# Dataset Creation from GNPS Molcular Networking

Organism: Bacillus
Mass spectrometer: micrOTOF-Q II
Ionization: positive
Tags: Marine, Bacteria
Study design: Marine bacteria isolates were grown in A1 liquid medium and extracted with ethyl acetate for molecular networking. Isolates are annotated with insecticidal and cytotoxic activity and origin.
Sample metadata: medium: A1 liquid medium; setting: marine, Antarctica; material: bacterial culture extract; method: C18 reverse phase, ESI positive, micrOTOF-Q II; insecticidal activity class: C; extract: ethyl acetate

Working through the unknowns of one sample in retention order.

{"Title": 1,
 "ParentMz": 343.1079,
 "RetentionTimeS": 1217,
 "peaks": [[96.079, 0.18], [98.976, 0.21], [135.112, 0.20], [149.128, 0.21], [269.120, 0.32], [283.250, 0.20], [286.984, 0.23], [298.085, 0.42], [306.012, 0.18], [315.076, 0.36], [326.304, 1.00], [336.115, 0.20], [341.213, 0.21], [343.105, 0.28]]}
Precursor loses C2H4 to 315.076, CH3NO to 298.085.

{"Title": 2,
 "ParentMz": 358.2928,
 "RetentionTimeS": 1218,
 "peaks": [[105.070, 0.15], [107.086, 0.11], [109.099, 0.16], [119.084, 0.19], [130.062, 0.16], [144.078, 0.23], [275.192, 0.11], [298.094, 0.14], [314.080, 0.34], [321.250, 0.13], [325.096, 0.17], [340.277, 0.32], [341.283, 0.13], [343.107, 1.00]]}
By mass alone: 107.086 C8H11+.

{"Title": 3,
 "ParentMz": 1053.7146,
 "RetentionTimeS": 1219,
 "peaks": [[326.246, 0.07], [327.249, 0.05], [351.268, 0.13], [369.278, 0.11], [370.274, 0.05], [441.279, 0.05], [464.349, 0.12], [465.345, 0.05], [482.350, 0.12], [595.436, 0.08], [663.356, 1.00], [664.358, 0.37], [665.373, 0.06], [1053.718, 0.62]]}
Tentatively Surfactin C, CC(C)CCCCCCCCCC1CC(O)=NC(CCC(=O)O)C(O)=NC(CC(C)C)C(O)=NC(CC(C)C)C(O)=NC(C(C)C)C(O)=NC(CC(=O)O)C(O)=NC(CC(C)C)C(O)=NC(CC(C)C)C(=O)O1 or a related isomer (C53H93N7O13, [M+NH4]+).
Chance of each structure for C53H93N7O13 [M+NH4]+: Surfactin C, CC(C)CCCCCCCCCC1CC(O)=NC(CCC(=O)O)C(O)=NC(CC(C)C)C(O)=NC(CC(C)C)C(O)=NC(C(C)C)C(O)=NC(CC(=O)O)C(O)=NC(CC(C)C)C(O)=NC(CC(C)C)C(=O)O1 58%; not listed 42%
